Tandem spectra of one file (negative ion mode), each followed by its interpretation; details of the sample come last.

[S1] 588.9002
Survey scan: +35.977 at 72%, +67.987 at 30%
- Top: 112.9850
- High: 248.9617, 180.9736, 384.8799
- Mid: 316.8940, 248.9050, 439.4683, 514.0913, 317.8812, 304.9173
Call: Likely inorganic or metal-containing ion. Observed at 424 s. Collision energy 25.

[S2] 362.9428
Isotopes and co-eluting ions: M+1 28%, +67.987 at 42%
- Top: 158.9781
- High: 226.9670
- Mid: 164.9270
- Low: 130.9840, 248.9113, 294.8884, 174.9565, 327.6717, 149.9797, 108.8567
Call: Likely inorganic or metal-containing ion. Observed at 425 s. Collision energy 25.

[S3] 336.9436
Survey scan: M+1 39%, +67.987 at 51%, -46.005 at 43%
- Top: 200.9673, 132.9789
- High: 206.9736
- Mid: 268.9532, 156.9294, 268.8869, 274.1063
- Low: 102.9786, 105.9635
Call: Likely inorganic or metal-containing ion. Observed at 425 s. Collision energy 25.

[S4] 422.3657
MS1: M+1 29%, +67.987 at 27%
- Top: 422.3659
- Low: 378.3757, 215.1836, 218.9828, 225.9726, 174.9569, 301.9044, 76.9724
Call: Ion formula C26H48NO3-; adduct and structure open. Observed at 426 s. Collision energy 25.

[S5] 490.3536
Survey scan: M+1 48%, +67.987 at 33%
- Top: 422.3653 [C26H48NO3- (loss of CHNaO2)]
- Low: 490.3520 [C27H49NNaO5- precursor], 213.8357, 213.8572, 286.9392, 237.7637, 142.8383, 121.0188, 104.1373, 89.8742
Call: Tentative composition C27H49NNaO5-. Another ion of the same compound would help confirm this. Observed at 427 s. Collision energy 25.

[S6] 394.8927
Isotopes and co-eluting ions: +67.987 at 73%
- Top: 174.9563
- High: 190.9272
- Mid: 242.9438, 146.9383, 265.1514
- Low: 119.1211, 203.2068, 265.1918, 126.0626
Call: Likely inorganic or metal-containing ion. Observed at 427 s. Collision energy 25.

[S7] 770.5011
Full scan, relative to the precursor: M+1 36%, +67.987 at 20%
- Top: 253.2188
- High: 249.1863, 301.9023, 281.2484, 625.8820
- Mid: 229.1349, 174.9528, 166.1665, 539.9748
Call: Probably PS 35:3, C41H74NO10P, as [M-H]-. Observed at 427 s. Collision energy 25.

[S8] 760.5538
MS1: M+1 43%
- Top: 281.2496 [C18H33O2-]
- High: 271.2295 [C16H31O3-]
- Mid: 760.5546 [C41H79NO9P- precursor]
- Low: 297.2457, 301.9064, 496.3062 [C23H47NO8P-], 383.6677, 168.0415, 500.2383, 255.2356
Call: Tentatively the lipid PE 36:1;O (C41H80NO9P, [M-H]-). Observed at 427 s. Collision energy 25.

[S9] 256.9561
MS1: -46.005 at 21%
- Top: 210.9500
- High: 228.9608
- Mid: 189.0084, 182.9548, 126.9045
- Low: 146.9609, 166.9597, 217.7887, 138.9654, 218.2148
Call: Likely inorganic or metal-containing ion. Observed at 428 s. Collision energy 25.

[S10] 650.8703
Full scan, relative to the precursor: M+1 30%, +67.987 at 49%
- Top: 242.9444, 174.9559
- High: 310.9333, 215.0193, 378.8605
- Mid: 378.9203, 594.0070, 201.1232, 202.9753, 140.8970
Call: Likely inorganic or metal-containing ion. A better scan would help confirm this. Observed at 429 s. Collision energy 25.

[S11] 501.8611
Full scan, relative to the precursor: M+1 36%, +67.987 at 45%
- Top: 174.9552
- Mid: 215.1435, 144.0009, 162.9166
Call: Likely inorganic or metal-containing ion. Observed at 430 s. Collision energy 25.

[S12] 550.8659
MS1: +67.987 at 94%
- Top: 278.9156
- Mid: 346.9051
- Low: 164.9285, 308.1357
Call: Likely inorganic or metal-containing ion. Observed at 431 s. Collision energy 25.

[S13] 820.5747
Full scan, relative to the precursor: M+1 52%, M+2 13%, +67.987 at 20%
- Top: 281.2498 [C18H33O2-]
- High: 760.5539 [C41H79NO9P- (loss of C2H4O2)]
- Mid: 271.2289 [C16H31O3-]
- Low: 496.3057 [C23H47NO8P-], 297.2422, 168.0426, 112.9851, 255.2320, 254.2207, 144.0558
Call: Tentatively the lipid PC 34:1;O (C42H82NO9P, [M+HCOO]-). Observed at 432 s. Collision energy 25.

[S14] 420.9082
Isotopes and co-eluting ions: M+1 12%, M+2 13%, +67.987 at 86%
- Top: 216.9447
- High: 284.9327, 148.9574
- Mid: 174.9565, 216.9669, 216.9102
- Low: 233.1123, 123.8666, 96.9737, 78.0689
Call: Likely inorganic or metal-containing ion. Observed at 432 s. Collision energy 25.

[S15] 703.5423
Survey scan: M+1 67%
- Top: 703.5417 [C38H76N2O7P- precursor]
- High: 168.0428 [C4H11NO4P-]
- Mid: 78.9581
- Low: 358.1462, 388.0086, 319.8064, 239.2879, 147.0404
Call: Tentatively the lipid SM 33:1;O3 (C38H77N2O7P, [M-H]-). Observed at 433 s. Collision energy 25.

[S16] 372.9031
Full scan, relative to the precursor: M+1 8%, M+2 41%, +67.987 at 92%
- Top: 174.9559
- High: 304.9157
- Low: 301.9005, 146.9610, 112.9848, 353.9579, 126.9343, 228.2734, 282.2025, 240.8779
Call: Likely inorganic or metal-containing ion. Observed at 433 s. Collision energy 25.

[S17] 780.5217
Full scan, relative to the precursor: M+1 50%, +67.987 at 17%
- Top: 327.2350, 720.5015 [C41H71NO7P- (loss of C2H4O2)]
- High: 283.2439 [C21H31-], 410.2680 [C19H41NO6P-]
- Mid: 304.9147, 301.8983, 372.9106, 211.9655
Call: Probably PC O-34:6, C42H74NO7P, as [M+HCOO]-. Observed at 433 s. Collision energy 25.

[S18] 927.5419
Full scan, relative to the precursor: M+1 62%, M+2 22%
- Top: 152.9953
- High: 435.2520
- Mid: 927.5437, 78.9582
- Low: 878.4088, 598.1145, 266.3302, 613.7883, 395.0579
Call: Tentative composition C45H85O15P2-. Observed at 433 s. Collision energy 25.

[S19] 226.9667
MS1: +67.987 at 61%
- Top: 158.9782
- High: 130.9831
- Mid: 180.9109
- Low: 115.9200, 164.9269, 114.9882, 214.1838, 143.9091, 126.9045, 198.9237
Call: Likely inorganic or metal-containing ion. Observed at 435 s. Collision energy 25.

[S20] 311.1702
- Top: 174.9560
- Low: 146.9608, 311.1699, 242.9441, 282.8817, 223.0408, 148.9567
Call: Tentative composition C17H27O3S-. This spectrum alone may not be enough to confirm it. Much of the strong signal is not assigned to this ion. The spectrum may be mixed. Observed at 435 s. Collision energy 25.

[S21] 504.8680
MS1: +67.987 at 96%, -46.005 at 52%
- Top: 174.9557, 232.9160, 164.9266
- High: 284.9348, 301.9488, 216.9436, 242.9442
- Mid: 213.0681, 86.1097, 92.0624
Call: Likely inorganic or metal-containing ion. Observed at 436 s. Collision energy 25.

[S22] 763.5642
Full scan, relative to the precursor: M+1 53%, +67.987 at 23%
- Top: 703.5425 [C38H76N2O7P- (loss of C2H4O2)]
- Mid: 168.0433 [C4H11NO4P-]
- Low: 78.9585 [O3P-], 112.9849, 303.7910, 241.7756, 635.9748
Call: Likely formula C39H79N2O7P ([M+HCOO]-, ion C40H80N2O9P-). Observed at 436 s. Collision energy 25.

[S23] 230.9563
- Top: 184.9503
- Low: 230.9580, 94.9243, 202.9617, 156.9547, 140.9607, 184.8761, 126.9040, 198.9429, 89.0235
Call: Likely inorganic or metal-containing ion. Observed at 437 s. Collision energy 25.

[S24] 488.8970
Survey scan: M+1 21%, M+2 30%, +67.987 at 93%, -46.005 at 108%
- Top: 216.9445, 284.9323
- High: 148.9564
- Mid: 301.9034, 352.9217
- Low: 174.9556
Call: Likely inorganic or metal-containing ion. Observed at 438 s. Collision energy 25.

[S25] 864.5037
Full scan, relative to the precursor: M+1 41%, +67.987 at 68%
- Top: 112.9851 [C2H2NaO4-]
- Mid: 301.9461 [C7H4NaO10P-•], 136.0800, 154.1726, 84.1211, 269.8128
Call: Tentative composition C44H76NNaO12P-. Another ion of the same compound would help confirm this. Observed at 438 s. Collision energy 25.

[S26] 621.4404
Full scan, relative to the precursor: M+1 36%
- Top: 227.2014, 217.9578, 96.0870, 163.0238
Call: Tentative composition C36H61O8-. Observed at 438 s. Collision energy 25.

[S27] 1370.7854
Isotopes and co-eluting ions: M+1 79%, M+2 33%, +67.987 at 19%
- Top: 290.0894 [C11H16NO8-]
- High: 87.0079, 1370.7842 [C65H116N3O27- precursor]
- Mid: 1079.6945 [C59H99O17-]
- Low: 101.0239 [C4H5O3-], 113.0241 [C5H5O3-], 100.0400 [C4H6NO2-], 126.0557 [C6H8NO2-], 262.0942 [C10H16NO7-], 89.0238 [C3H5O3-]
Call: Tentative composition C65H116N3O27-. Observed at 439 s. Collision energy 25.
Structure candidates for C65H117N3O27 [M-H]-, most likely first: 29% GM2 t18:0/16:1, CCCCCCC=CCCCCCCCC(=O)NC(COC1OC(CO)C(OC2OC(CO)C(OC3OC(CO)C(O)C(O)C3NC(C)=O)C(OC3(C(=O)O)CC(O)C(NC(C)=O)C(C(O)C(O)CO)O3)C2O)C(O)C1O)C(O)C(O)CCCCCCCCCCCCCC; 71% none of these

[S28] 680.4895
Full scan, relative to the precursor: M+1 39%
- Top: 255.2335 [C16H31O2-], 227.2025 [C14H27O2-], 620.4668 [C33H67NO7P- (loss of C2H4O2)]
- High: 215.0098
- Mid: 408.8719, 387.0657, 511.1500
Call: Tentatively the lipid PC O-26:0 (C34H70NO7P, [M+HCOO]-). Observed at 441 s. Collision energy 25.

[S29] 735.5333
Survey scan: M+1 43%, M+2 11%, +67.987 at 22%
- Top: 675.5107 [C36H72N2O7P- (loss of C2H4O2)]
- High: 168.0429 [C4H11NO4P-]
- Mid: 78.9584 [O3P-]
- Low: 122.9844, 189.2186, 325.7565
Call: Likely formula C37H75N2O7P ([M+HCOO]-, ion C38H76N2O9P-). Observed at 442 s. Collision energy 25.

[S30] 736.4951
- Top: 676.5143
- High: 301.2183 [C20H29O2-], 168.0428 [C4H11NO4P-], 227.2017 [C14H27O2-]
- Mid: 736.4965 [C41H71NO8P- precursor], 257.2273, 78.9581
- Low: 452.2774, 675.5076, 493.8950
Call: Ion formula C41H71NO8P-; adduct and structure open. The spectrum may be mixed. Observed at 442 s. Collision energy 25.

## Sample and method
Source: Homo sapiens
Acquired on: ABI Sciex 6600 TripleTOF
Study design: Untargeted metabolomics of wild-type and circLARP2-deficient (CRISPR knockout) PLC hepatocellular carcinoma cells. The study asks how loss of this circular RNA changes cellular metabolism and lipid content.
Material: Cultured cells
Genotype: wild type
Strain: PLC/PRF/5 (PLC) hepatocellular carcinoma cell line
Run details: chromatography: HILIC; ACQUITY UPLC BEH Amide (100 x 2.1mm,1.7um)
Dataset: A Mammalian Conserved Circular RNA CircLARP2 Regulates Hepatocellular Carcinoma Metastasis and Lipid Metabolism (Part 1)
